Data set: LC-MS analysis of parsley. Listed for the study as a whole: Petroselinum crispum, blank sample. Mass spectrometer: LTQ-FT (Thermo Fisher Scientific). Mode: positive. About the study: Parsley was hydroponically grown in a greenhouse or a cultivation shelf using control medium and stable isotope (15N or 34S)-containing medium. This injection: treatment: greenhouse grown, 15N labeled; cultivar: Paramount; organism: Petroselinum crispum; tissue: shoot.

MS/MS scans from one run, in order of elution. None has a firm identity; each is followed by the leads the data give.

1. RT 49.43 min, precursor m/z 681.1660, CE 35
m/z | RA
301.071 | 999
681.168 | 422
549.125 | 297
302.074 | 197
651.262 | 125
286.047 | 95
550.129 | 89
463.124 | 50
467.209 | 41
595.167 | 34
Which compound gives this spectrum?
C30H33O18+; most likely C30H32O18 as [M+H]+. No structure assigned. Confidence 0.78.
Assigned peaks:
681.168 C30H33O18+ precursor
549.125 C25H25O14+
463.124 C22H23O11+
301.071 C16H13O6+

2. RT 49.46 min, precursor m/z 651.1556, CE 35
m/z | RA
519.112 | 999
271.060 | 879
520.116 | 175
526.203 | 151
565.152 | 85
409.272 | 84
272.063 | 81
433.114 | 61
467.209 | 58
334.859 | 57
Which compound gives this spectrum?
C29H31O17+; most likely C29H30O17 as [M+H]+. No structure assigned. A better scan would help confirm this. Confidence 0.77.
Assigned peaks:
519.112 C24H23O13+
433.114 C21H21O10+
271.060 C15H11O5+

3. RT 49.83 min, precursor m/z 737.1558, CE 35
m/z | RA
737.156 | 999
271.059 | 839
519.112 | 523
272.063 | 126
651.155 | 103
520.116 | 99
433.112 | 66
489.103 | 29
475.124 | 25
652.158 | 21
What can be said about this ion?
Ion formula probably C32H33O20+. Confidence 0.77.
Assigned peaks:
737.156 C32H33O20+ precursor
651.155 C29H31O17+ (loss of C3H2O3)
519.112 C24H23O13+
433.112 C21H21O10+
271.059 C15H11O5+

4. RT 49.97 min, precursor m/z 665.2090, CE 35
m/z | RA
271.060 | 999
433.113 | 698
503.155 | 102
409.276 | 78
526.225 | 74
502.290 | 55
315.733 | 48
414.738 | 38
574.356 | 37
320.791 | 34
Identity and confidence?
Ion formula probably C31H37O16+. Confidence 0.81.
Assigned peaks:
503.155 C25H27O11+
433.113 C21H21O10+
271.060 C15H11O5+

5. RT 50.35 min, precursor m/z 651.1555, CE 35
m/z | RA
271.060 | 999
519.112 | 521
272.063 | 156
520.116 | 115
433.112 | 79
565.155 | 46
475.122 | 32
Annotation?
C29H31O17+; most likely C29H30O17 as [M+H]+. No structure assigned. Confidence 0.83.
Assigned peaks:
565.155 C26H29O14+ (loss of C3H2O3)
519.112 C24H23O13+
433.112 C21H21O10+
271.060 C15H11O5+

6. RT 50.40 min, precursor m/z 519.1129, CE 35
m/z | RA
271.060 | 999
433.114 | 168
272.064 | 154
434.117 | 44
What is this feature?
Tentatively O=C(O)CC(=O)OCC1OC(Oc2cc(O)c3c(=O)cc(-c4ccc(O)cc4)oc3c2)C(O)C(O)C1O or a related isomer (C24H22O13, [M+H]+). Confidence 0.57.
Assigned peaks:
433.114 C21H21O10+ (loss of C3H2O3)
271.060 C15H11O5+

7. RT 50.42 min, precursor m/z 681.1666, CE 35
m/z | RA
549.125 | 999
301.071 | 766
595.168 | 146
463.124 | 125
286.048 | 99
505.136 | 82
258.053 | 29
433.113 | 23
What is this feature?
C30H33O18+; most likely C30H32O18 as [M+H]+. No structure assigned. Confidence 0.79.
Assigned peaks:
595.168 C27H31O15+ (loss of C3H2O3)
549.125 C25H25O14+
505.136 C24H25O12+
463.124 C22H23O11+
301.071 C16H13O6+

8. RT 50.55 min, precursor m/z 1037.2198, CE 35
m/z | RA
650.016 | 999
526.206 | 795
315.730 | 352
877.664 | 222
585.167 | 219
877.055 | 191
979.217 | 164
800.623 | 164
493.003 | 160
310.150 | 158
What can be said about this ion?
Ion formula probably C48H45O26+. This ion alone may not settle the call. Some main peaks are unassigned, so the spectrum may be mixed.

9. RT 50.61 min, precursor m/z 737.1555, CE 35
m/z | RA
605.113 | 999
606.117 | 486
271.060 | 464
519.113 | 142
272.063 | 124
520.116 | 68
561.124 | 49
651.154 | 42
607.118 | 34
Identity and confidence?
Ion formula probably C32H33O20+. Confidence 0.62.
Assigned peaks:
651.154 C29H31O17+ (loss of C3H2O3)
605.113 C27H25O16+
561.124 C26H25O14+
519.113 C24H23O13+
271.060 C15H11O5+

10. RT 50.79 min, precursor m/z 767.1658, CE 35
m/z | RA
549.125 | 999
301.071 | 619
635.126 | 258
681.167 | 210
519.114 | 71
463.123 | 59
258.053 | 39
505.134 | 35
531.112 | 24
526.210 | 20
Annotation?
Neutral losses: C3H2O3 to 681.167, C5H8O4 to 635.126.

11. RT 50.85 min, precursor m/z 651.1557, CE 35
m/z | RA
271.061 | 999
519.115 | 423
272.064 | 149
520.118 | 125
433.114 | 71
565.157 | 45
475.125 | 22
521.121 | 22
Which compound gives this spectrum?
Ion formula probably C29H31O17+. Confidence 0.53.
Chance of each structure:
Malonylapiin, O=C(O)CC(=O)OCC1OC(Oc2cc(O)c3c(=O)cc(-c4ccc(O)cc4)oc3c2)C(OC2OCC(O)(CO)C2O)C(O)C1O as [M+H]+ 14%
O=C(O)CC(=O)OCC1OC(Oc2cc3c(O)cc(O)cc3[o+]c2-c2ccc(O)cc2)C(OC2OCC(O)C(O)C2O)C(O)C1O as [M]+ 4%
none of these 82%
Assigned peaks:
565.157 C26H29O14+ (loss of C3H2O3)
519.115 C24H23O13+
433.114 C21H21O10+
271.061 C15H11O5+

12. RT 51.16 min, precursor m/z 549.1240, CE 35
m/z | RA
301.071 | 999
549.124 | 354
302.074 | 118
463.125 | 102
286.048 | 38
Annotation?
Tentatively Luteolin 4'-methyl ether 7-(6''-malonylglucoside), COc1ccc(-c2cc(=O)c3c(O)cc(OC4OC(COC(=O)CC(=O)O)C(O)C(O)C4O)cc3o2)cc1O or a related isomer (C25H24O14, [M+H]+). Likely class: Flavonoids. Confidence 0.52.
Chance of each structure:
Luteolin 4'-methyl ether 7-(6''-malonylglucoside), COc1ccc(-c2cc(=O)c3c(O)cc(OC4OC(COC(=O)CC(=O)O)C(O)C(O)C4O)cc3o2)cc1O as [M+H]+ 8%
Chrysoeriol 7-O-(6''-malonyl-glucoside), COc1cc(-c2cc(=O)c3c(O)cc(OC4OC(COC(=O)CC(=O)O)C(O)C(O)C4O)cc3o2)ccc1O as [M+H]+ 6%
Peonidin 3-(6''-malonyl-glucoside), COc1cc(-c2[o+]c3cc(O)cc(O)c3cc2OC2OC(COC(=O)CC(=O)O)C(O)C(O)C2O)ccc1O as [M]+ 5%
none of these 81%
Assigned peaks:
549.124 C25H25O14+ precursor
463.125 C22H23O11+ (loss of C3H2O3)
301.071 C16H13O6+

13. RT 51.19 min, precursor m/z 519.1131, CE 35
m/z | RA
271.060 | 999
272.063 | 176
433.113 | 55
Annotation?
[M+H]+ of C24H22O13; probably O=C(O)CC(=O)OCC1OC(Oc2cc(O)c3c(=O)cc(-c4ccc(O)cc4)oc3c2)C(O)C(O)C1O or a near isomer. Confidence 0.84.
Assigned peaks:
433.113 C21H21O10+ (loss of C3H2O3)
271.060 C15H11O5+

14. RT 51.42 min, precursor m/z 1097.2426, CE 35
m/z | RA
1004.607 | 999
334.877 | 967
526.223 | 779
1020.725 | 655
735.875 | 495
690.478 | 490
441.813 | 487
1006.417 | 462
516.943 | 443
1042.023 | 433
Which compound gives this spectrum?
Ion formula probably C50H49O28+. This ion alone may not settle the call. Some main peaks are unassigned, so the spectrum may be mixed.

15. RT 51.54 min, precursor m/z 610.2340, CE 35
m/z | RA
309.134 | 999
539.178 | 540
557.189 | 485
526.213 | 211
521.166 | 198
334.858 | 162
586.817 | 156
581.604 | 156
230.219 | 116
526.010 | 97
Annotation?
Ion formula probably C25H40NO16+. Confidence 0.54.
Assigned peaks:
557.189 C25H33O14+ (loss of 2 H2O + NH3)
539.178 C25H31O13+ (loss of H9NO3)
526.213 C21H36NO14+ (loss of C4H4O2)
521.166 C25H29O12+ (loss of H11NO4)
309.134 C16H21O6+

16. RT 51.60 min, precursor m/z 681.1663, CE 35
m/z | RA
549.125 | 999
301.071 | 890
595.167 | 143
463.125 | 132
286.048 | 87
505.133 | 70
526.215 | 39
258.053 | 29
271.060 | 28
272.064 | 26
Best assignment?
C30H33O18+; most likely C30H32O18 as [M+H]+. No structure assigned. Confidence 0.78.
Assigned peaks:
595.167 C27H31O15+ (loss of C3H2O3)
549.125 C25H25O14+
505.133 C24H25O12+
463.125 C22H23O11+
301.071 C16H13O6+

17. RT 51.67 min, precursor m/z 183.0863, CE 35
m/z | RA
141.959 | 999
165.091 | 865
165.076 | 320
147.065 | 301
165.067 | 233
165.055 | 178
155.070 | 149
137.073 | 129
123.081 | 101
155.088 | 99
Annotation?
Composition C6H15O6+; not identified further. Some main peaks are unassigned, so the spectrum may be mixed.

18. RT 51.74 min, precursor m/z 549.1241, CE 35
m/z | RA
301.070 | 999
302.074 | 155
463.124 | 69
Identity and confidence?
[M+H]+ of C25H24O14; probably Chrysoeriol 7-O-(6''-malonyl-glucoside), COc1cc(-c2cc(=O)c3c(O)cc(OC4OC(COC(=O)CC(=O)O)C(O)C(O)C4O)cc3o2)ccc1O or a near isomer. Confidence 0.85.
Chance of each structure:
Chrysoeriol 7-O-(6''-malonyl-glucoside), COc1cc(-c2cc(=O)c3c(O)cc(OC4OC(COC(=O)CC(=O)O)C(O)C(O)C4O)cc3o2)ccc1O as [M+H]+ 10%
Peonidin 3-(6''-malonyl-glucoside), COc1cc(-c2[o+]c3cc(O)cc(O)c3cc2OC2OC(COC(=O)CC(=O)O)C(O)C(O)C2O)ccc1O as [M]+ 4%
Luteolin 4'-methyl ether 7-(6''-malonylglucoside), COc1ccc(-c2cc(=O)c3c(O)cc(OC4OC(COC(=O)CC(=O)O)C(O)C(O)C4O)cc3o2)cc1O as [M+H]+ 4%
none of these 82%
Assigned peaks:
463.124 C22H23O11+ (loss of C3H2O3)
301.070 C16H13O6+

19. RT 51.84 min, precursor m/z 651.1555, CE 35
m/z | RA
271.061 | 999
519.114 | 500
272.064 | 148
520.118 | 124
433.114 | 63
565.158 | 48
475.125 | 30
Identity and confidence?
C29H31O17+; most likely C29H30O17 as [M+H]+. No structure assigned. Confidence 0.83.
Assigned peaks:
565.158 C26H29O14+ (loss of C3H2O3)
519.114 C24H23O13+
433.114 C21H21O10+
271.061 C15H11O5+

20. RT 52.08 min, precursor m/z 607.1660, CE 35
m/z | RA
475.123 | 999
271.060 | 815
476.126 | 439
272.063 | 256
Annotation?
C28H31O15+; most likely C28H30O15 as [M+H]+. No structure assigned. Confidence 0.86.
Assigned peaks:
475.123 C23H23O11+
271.060 C15H11O5+

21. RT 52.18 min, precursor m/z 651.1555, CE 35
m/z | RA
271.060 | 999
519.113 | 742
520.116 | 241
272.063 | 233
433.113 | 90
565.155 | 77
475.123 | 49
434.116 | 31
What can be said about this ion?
C29H31O17+; most likely C29H30O17 as [M+H]+. No structure assigned. Confidence 0.83.
Assigned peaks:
565.155 C26H29O14+ (loss of C3H2O3)
519.113 C24H23O13+
475.123 C23H23O11+
433.113 C21H21O10+
271.060 C15H11O5+

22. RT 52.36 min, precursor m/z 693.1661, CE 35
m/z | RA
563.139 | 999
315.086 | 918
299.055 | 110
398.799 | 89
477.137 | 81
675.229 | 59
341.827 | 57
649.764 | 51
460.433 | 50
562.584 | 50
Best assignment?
Formula candidates: C31H33O18+ 0.79. The first would be C31H32O18 as [M+H]+. Assuming C31H33O18+: peaks explained: 563.139 C26H27O14+, 477.137 C23H25O11+, 315.086 C17H15O6+, 299.055 C16H11O6+.

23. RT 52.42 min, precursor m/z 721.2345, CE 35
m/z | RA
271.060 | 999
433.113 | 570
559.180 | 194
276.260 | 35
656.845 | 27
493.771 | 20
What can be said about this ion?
Formula candidates: C34H41O17+ 0.89. The first would be C34H40O17 as [M+H]+. Assuming C34H41O17+: peaks explained: 559.180 C28H31O12+, 433.113 C21H21O10+, 271.060 C15H11O5+. Neutral losses: C6H10O5 to 559.180.

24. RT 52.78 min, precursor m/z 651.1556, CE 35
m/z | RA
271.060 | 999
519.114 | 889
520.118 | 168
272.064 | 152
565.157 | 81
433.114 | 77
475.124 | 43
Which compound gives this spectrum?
C29H31O17+; most likely C29H30O17 as [M+H]+. No structure assigned. Confidence 0.83.
Assigned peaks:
565.157 C26H29O14+ (loss of C3H2O3)
519.114 C24H23O13+
475.124 C23H23O11+
433.114 C21H21O10+
271.060 C15H11O5+

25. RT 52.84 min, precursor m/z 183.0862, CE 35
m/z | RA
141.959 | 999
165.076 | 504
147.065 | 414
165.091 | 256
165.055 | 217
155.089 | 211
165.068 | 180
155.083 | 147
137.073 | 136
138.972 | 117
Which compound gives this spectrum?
Composition C6H15O6+; not identified further. Some main peaks are unassigned, so the spectrum may be mixed.

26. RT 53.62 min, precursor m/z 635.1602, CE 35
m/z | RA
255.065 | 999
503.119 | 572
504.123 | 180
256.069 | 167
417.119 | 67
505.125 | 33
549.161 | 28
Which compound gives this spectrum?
C29H31O16+; most likely C29H30O16 as [M+H]+. No structure assigned. Confidence 0.80.
Assigned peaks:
503.119 C24H23O12+
417.119 C21H21O9+
255.065 C15H11O4+

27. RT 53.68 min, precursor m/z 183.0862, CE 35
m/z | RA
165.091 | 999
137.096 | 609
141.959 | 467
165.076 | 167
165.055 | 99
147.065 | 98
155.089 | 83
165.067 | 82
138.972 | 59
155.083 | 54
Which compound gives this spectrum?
Ion formula probably C6H15O6+. Some main peaks are unassigned, so the spectrum may be mixed.

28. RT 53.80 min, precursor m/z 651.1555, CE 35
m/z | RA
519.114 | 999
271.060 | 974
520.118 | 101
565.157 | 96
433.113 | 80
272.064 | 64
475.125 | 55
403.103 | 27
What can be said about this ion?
C29H31O17+; most likely C29H30O17 as [M+H]+. No structure assigned. Confidence 0.74.
Assigned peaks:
565.157 C26H29O14+ (loss of C3H2O3)
519.114 C24H23O13+
475.125 C23H23O11+
433.113 C21H21O10+
271.060 C15H11O5+

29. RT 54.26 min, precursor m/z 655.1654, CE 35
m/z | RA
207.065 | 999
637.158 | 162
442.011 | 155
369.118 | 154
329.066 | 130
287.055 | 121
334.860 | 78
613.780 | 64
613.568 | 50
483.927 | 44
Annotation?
Ion formula probably C32H31O15+. Confidence 0.80.
Chance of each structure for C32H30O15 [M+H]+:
COc1cc(C=CC(=O)Oc2cc3oc(-c4ccc(O)cc4)cc(=O)c3c(O)c2OC2OC(CO)C(O)C(O)C2O)cc(OC)c1O 15%
COc1cc(C=CC(=O)OC2C(CO)OC(Oc3cc4c(O)cc(=O)cc-4oc3-c3ccc(O)c(O)c3)C(O)C2O)cc(OC)c1O 5%
COc1cc(C=CC(=O)OCC2OC(c3c(-c4ccc(O)c(O)c4)oc4cc(O)cc(O)c4c3=O)C(O)C(O)C2O)cc(OC)c1O 5%
none of these 75%
Assigned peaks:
637.158 C32H29O14+ (loss of H2O)
369.118 C17H21O9+
329.066 C17H13O7+
287.055 C15H11O6+
207.065 C11H11O4+

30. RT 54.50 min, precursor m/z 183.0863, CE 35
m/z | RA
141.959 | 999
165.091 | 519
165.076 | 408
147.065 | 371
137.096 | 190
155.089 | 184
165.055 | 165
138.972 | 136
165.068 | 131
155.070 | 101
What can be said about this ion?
Composition C6H15O6+; not identified further. Some main peaks are unassigned, so the spectrum may be mixed.

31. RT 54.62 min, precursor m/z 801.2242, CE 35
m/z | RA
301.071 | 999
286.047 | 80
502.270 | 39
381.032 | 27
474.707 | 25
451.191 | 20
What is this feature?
Ion formula probably C38H41O19+. Confidence 0.58.
Assigned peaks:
301.071 C16H13O6+

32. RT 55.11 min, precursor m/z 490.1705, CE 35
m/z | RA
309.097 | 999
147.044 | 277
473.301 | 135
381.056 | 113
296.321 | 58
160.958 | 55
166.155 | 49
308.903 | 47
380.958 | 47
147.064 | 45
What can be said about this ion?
C24H28NO10+; most likely C24H24O10 as [M+NH4]+. No structure assigned. Confidence 0.70.
Assigned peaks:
309.097 C15H17O7+
147.044 C9H7O2+

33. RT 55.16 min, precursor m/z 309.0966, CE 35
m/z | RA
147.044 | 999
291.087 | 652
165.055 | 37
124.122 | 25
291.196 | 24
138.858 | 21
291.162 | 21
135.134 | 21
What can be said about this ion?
Formula candidates: C15H17O7+ 0.93. Assuming C15H17O7+: assigned ions: 291.087 C15H15O6+, 147.044 C9H7O2+. Neutral losses: H2O to 291.087, C6H10O5 to 147.044.

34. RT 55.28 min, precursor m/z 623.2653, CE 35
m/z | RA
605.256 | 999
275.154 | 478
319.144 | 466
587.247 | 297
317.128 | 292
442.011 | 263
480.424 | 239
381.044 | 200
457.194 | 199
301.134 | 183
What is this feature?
Formula candidates: C26H43N2O15+ 0.49. Neutral losses: H2O to 605.256.
